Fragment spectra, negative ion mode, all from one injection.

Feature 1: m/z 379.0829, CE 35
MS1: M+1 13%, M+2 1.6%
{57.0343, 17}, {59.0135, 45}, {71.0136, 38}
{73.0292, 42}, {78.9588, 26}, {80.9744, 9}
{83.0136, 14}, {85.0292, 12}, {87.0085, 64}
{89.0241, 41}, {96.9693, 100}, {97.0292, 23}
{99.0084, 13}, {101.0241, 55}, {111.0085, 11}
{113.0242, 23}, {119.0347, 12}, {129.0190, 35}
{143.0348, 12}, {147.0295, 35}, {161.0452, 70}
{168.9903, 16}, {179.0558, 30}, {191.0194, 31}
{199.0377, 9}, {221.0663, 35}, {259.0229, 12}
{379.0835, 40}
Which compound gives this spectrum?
Candidate ion formulas, none certain: C13H21N2O7P2- (score 0.20, explains 100%). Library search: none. Observed at 50 s.

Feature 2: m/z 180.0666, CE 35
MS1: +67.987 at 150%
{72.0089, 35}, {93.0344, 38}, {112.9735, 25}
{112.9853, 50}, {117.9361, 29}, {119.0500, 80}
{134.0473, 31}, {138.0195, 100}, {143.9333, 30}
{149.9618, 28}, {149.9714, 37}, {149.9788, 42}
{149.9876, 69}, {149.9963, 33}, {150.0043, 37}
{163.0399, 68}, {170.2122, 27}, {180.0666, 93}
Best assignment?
Neutral losses: NH3 to 163.0399, C3H6 to 138.0195. No confident formula. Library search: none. Observed at 150 s.

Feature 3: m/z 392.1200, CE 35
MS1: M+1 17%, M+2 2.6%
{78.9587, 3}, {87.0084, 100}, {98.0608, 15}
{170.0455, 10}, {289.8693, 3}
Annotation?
Candidate ion formulas, none certain: C16H21ClF2N3O4- (score 0.41, explains 73%). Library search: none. Observed at 336 s.

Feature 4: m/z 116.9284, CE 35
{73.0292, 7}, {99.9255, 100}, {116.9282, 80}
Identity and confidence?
Likely inorganic or metal-containing ion. Estimated probability 0.65. Observed at 385 s.

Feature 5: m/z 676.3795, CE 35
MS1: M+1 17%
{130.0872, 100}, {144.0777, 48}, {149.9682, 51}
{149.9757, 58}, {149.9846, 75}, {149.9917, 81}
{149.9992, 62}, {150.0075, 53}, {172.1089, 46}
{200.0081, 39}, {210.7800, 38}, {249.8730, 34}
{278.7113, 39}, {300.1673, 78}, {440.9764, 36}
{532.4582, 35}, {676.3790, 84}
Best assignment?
Best ion formula, uncertain: C29H52N7O11-. The selected precursor is its M+2 isotope peak. Estimated probability 0.72. Observed at 463 s.

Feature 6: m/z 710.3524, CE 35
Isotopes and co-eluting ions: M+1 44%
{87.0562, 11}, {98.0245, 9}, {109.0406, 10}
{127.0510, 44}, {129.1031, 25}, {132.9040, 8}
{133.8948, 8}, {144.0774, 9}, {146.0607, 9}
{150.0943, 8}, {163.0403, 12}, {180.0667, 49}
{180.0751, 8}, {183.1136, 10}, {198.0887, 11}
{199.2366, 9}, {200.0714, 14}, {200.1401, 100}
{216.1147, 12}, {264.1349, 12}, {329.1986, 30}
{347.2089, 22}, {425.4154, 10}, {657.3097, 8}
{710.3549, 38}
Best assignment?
No confident formula. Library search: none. Observed at 467 s.

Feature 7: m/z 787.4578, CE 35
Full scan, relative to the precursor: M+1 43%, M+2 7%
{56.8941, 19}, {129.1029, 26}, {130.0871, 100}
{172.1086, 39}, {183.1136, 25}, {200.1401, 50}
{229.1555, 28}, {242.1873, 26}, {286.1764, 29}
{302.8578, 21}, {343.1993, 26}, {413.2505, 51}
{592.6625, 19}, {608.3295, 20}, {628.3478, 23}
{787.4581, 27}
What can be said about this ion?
No confident formula. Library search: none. Observed at 487 s.

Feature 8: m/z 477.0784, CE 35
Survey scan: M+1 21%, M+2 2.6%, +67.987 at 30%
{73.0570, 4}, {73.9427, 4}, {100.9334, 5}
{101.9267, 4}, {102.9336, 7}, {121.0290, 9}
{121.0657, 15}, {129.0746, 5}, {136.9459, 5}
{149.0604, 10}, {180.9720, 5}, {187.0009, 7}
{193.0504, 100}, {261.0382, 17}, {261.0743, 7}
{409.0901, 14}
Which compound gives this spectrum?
No confident formula. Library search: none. Observed at 501 s.

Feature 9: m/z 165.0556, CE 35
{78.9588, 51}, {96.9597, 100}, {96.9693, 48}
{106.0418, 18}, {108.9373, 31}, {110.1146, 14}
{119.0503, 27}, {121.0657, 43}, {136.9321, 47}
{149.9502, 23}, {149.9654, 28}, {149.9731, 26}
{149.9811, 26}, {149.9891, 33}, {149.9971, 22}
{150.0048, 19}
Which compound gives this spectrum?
The ion is C9H9O3-. Some main peaks are unassigned, so the spectrum may be mixed. The spectrum may be mixed. Observed at 541 s.

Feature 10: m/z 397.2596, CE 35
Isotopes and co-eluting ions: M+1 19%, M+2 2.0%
{56.8960, 4}, {59.0135, 7} <C2H3O2->, {61.9880, 8}
{68.0326, 3}, {70.8937, 3}, {71.0136, 5} <C3H3O2->
{74.9136, 3}, {84.0357, 3}, {96.9598, 14}
{102.9332, 13}, {105.9733, 4}, {118.0712, 3}
{146.9232, 7}, {167.9665, 3}, {169.1231, 3}
{192.9285, 5}, {197.0715, 8}, {197.1180, 100} <C11H17O3->
{205.1235, 4}, {211.1335, 4} <C12H19O3- loss of C10H18O3>, {223.1338, 49} <C13H19O3- loss of C9H18O3>
{339.2002, 4}, {397.2588, 28} <C22H37O6- precursor>
Best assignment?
[M-H]- of C22H38O6; a weak lead is CCCCCC(O)C=CC1OC(O)CC(O)C1CC=CCCCCCC(=O)O or something close to it. Likely class: Fatty Acyls. Estimated probability 0.50. Observed at 578 s.
Candidates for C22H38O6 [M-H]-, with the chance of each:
CCCCCC(O)C=CC1OC(O)CC(O)C1CC=CCCCCCC(=O)O 18%
CCCCCC(O)C=CC1OC(C(O)CC=CCCCCCC(=O)O)CC1O 10%
CCCCCC1OC(C(O)C=CC(O)CC=CCCCCCC(=O)O)CC1O (in silico) 3%
none of these 69%

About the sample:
Organism or sample type: Homo sapiens
MS platform: Thermo Fusion Tribrid Orbitrap
Clinical group: ulcerative colitis
Treatment: before FMT-AID
Material: colon biopsy
Run details: chromatography: Reversed phase; ACQUITY UPLC CSH C18 (100 x 1 mm, 1.7 um); factor: Pre-FMT; sample source: Biopsy
Dataset: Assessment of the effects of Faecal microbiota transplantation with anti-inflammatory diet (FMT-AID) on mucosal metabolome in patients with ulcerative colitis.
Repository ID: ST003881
